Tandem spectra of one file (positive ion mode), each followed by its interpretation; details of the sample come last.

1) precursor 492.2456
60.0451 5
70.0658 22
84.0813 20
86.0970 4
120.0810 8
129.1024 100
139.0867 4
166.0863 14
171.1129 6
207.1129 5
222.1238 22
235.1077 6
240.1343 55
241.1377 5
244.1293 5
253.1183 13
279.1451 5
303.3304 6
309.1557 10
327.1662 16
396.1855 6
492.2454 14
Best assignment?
Likely formula C23H33N5O7 ([M+H]+, ion C23H34N5O7+). Eluted at 350 s.
Annotated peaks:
- 60.0451: C2H6NO+
- 70.0658: C4H8N+
- 84.0813: C5H10N+
- 86.0970: C5H12N+
- 120.0810: C8H10N+
- 129.1024: C6H13N2O+
- 139.0867: C7H11N2O+
- 166.0863: C9H12NO2+
- 171.1129: C8H15N2O2+
- 207.1129: C11H15N2O2+
- 222.1238: C11H16N3O2+
- 235.1077: C12H15N2O3+
- 240.1343: C11H18N3O3+
- 244.1293: C10H18N3O4+
- 253.1183: C12H17N2O4+
- 309.1557: C14H21N4O4+
- 327.1662: C14H23N4O5+
- 492.2454: precursor

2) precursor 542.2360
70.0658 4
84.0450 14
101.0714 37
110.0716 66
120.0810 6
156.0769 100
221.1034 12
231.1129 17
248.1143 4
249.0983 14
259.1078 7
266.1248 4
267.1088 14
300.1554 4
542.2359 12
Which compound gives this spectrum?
Likely formula C25H31N7O7 ([M+H]+, ion C25H32N7O7+). Eluted at 358 s.
Annotated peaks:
- 70.0658: C4H8N+
- 84.0450: C4H6NO+
- 101.0714: C4H9N2O+
- 110.0716: C5H8N3+
- 120.0810: C8H10N+
- 156.0769: C6H10N3O2+
- 231.1129: C13H15N2O2+
- 259.1078: C14H15N2O3+
- 267.1088: C11H15N4O4+
- 300.1554: C13H22N3O5+
- 542.2359: precursor

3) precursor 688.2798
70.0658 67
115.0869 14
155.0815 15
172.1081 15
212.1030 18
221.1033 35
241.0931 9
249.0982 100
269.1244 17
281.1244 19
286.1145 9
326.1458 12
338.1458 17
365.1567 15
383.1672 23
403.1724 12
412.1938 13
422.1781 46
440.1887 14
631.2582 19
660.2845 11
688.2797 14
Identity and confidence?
Ion formula probably C28H38N11O10+. Eluted at 362 s.
Annotated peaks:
- 70.0658: C4H8N+
- 115.0869: C5H11N2O+
- 155.0815: C7H11N2O2+
- 172.1081: C7H14N3O2+
- 212.1030: C9H14N3O3+
- 631.2582: C26H35N10O9+ (C2H3NO lost)
- 660.2845: C27H38N11O9+ (CO lost)
- 688.2797: precursor

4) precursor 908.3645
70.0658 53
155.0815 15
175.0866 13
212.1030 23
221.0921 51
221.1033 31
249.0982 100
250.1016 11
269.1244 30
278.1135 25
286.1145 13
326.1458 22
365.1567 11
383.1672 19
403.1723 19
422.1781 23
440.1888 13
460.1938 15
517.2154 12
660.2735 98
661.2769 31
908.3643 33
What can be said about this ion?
Fragments with one fitting formula: 70.0658 C4H8N+. Often a marker: 70.0658 (proline immonium); isomers are possible. No formula scored well. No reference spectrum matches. Eluted at 364 s.

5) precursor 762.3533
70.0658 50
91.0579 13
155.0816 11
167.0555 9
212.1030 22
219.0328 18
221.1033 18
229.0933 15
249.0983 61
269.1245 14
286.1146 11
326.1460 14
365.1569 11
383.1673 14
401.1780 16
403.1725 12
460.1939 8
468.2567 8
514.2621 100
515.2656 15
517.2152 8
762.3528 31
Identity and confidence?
Fragments with one fitting formula: 70.0658 C4H8N+. Often a marker: 70.0658 (proline immonium); isomers are possible. No formula scored well. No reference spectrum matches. Eluted at 376 s.

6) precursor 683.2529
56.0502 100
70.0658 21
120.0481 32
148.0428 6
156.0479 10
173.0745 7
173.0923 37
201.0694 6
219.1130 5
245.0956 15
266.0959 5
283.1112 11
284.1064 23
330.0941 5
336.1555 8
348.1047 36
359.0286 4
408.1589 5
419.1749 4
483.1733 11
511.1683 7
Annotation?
Fragments with one fitting formula: 173.0923 C7H13N2O3+, 70.0658 C4H8N+, 56.0502 C3H6N+. Often a marker: 70.0658 (proline immonium); isomers are possible. No formula scored well. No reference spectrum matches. Eluted at 379 s.

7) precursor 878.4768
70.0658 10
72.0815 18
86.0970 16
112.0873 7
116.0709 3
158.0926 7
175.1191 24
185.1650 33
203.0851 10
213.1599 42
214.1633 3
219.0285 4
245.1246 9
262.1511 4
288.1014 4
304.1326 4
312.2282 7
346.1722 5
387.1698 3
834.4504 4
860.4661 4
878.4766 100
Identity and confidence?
Ion formula probably C44H64N9O10+. This spectrum alone may not be enough to confirm it. Eluted at 386 s.
Annotated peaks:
- 70.0658: C4H8N+
- 72.0815: C4H10N+
- 86.0970: C5H12N+
- 112.0873: C5H10N3+
- 116.0709: C5H10NO2+
- 158.0926: C6H12N3O2+
- 175.1191: C6H15N4O2+
- 185.1650: C10H21N2O+
- 213.1599: C11H21N2O2+
- 245.1246: C9H17N4O4+
- 262.1511: C9H20N5O4+
- 312.2282: C16H30N3O3+
- 834.4504: C42H60N9O9+ (C2H4O lost)
- 860.4661: C44H62N9O9+ (H2O lost)
- 878.4766: precursor

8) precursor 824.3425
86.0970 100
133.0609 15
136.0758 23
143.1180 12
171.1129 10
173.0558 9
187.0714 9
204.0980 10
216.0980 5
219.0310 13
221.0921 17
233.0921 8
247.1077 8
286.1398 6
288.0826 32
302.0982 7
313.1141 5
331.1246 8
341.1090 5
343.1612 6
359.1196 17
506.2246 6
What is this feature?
Fragments with one fitting formula: 173.0558 C6H9N2O4+, 86.0970 C5H12N+. Often a marker: 86.0970 (leucine or isoleucine immonium); isomers are possible. No formula scored well. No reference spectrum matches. Eluted at 410 s.

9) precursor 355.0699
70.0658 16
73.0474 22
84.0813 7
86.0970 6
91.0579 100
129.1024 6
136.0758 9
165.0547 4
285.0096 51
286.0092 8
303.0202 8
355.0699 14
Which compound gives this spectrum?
Reads as siloxane background ion. Eluted at 412 s.

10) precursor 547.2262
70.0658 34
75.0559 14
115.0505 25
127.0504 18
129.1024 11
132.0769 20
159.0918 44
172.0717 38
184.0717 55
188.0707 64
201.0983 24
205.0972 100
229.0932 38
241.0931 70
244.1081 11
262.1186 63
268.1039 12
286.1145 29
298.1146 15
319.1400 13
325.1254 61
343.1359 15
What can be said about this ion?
Fragments with one fitting formula: 172.0717 C6H10N3O3+, 159.0918 C10H11N2+, 129.1024 C6H13N2O+, 127.0504 C5H7N2O2+, 115.0505 C4H7N2O2+, 75.0559 C2H7N2O+, 70.0658 C4H8N+. Often a marker: 159.0918 (tryptophan immonium), 70.0658 (proline immonium); isomers are possible. Ranked ion formulas (unconfirmed): C23H31N8O8+ (100% of fragment height). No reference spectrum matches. Eluted at 422 s.

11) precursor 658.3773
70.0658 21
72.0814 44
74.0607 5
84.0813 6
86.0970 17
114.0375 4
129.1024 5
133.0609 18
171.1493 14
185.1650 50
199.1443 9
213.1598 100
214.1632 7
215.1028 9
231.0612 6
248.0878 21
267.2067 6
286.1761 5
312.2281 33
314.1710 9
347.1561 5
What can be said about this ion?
Fragments with one fitting formula: 129.1024 C6H13N2O+, 86.0970 C5H12N+, 84.0813 C5H10N+, 74.0607 C3H8NO+, 72.0814 C4H10N+, 70.0658 C4H8N+. Often a marker: 86.0970 (leucine or isoleucine immonium), 70.0658 (proline immonium); isomers are possible. No formula scored well. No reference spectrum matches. Eluted at 432 s.

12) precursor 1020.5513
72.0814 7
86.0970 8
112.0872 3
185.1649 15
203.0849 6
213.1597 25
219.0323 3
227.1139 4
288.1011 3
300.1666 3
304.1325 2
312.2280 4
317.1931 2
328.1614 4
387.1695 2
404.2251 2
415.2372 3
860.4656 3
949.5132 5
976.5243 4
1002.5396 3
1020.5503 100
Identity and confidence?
Fragments with one fitting formula: 112.0872 C5H10N3+, 86.0970 C5H12N+, 72.0814 C4H10N+. Often a marker: 86.0970 (leucine or isoleucine immonium); isomers are possible. No formula scored well. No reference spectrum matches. Eluted at 433 s.

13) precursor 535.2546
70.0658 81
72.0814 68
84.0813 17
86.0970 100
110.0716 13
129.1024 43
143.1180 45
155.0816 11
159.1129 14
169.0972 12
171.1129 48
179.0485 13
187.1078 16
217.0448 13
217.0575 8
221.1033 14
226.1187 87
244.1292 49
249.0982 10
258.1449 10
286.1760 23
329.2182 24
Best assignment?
Fragments with one fitting formula: 129.1024 C6H13N2O+, 110.0716 C5H8N3+, 86.0970 C5H12N+, 84.0813 C5H10N+, 72.0814 C4H10N+, 70.0658 C4H8N+. Often a marker: 86.0970 (leucine or isoleucine immonium), 84.0813 (lysine or pipecolate immonium), 70.0658 (proline immonium); isomers are possible. Ranked ion formulas (unconfirmed): C29H35N4O6+ (97% of fragment height). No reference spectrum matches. Eluted at 436 s.

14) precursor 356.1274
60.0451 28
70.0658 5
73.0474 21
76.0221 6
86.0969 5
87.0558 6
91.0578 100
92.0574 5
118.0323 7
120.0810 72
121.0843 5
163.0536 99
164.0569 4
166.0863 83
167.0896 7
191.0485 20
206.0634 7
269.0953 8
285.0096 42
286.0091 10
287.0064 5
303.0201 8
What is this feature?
[M+H]+ of C15H21N3O5S; a weak lead is Ser-Cys-Phe, NC(CO)C(=O)NC(CS)C(=O)NC(Cc1ccccc1)C(=O)O or something close to it. Class: Polypeptides. Eluted at 439 s.
Annotated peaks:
- 60.0451: C2H6NO+
- 70.0658: C4H8N+
- 76.0221: C2H6NS+
- 86.0969: C5H12N+
- 87.0558: C3H7N2O+
- 91.0578: C4H11S+
- 118.0323: C4H8NOS+
- 120.0810: C8H10N+
- 163.0536: C5H11N2O2S+
- 166.0863: C9H12NO2+
- 191.0485: C6H11N2O3S+
- 206.0634: C11H12NOS+
- 269.0953: C12H17N2O3S+ (C3H5NO2 lost)
Ranked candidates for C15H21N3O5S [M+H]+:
- Ser-Cys-Phe, NC(CO)C(=O)NC(CS)C(=O)NC(Cc1ccccc1)C(=O)O (51%)
- none of these (49%)

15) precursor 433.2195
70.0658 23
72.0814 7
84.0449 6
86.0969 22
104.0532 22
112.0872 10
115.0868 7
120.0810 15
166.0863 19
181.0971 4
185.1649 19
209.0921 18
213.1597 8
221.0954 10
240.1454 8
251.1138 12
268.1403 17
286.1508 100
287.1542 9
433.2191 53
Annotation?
Likely formula C20H28N6O5 ([M+H]+, ion C20H29N6O5+). Eluted at 442 s.
Annotated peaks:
- 70.0658: C4H8N+
- 72.0814: C4H10N+
- 84.0449: C4H6NO+
- 86.0969: C5H12N+
- 112.0872: C5H10N3+
- 115.0868: C5H11N2O+
- 120.0810: C8H10N+
- 166.0863: C9H12NO2+
- 181.0971: C9H13N2O2+
- 185.1649: C10H21N2O+
- 209.0921: C10H13N2O3+
- 213.1597: C11H21N2O2+
- 221.0954: C14H11N3+•
- 240.1454: C10H18N5O2+
- 251.1138: C11H15N4O3+
- 268.1403: C11H18N5O3+
- 286.1508: C11H20N5O4+
- 433.2191: precursor
Ranked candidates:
- N=C(N)NCCCC(NC(=O)C1CCC(=O)N1)C(=O)NC(Cc1ccccc1)C(=O)O as [M+H]+ (in silico) (16%)
- Glu-Arg-Phe, NC(N)=NCCCC(NC(=O)C(N)CCC(=O)O)C(=O)NC(Cc1ccccc1)C(=O)O as [M+H-H2O]+ (5%)
- none of these (79%)

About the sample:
Organism: Vipera
Instrument: Q Exactive HF
Preparation in this study: Venom samples analysed native or reduced with TCEP; top-down LC-MS/MS on Q Exactive HF.
Sample metadata: material: venom; treatment: reduced with TCEP
Title: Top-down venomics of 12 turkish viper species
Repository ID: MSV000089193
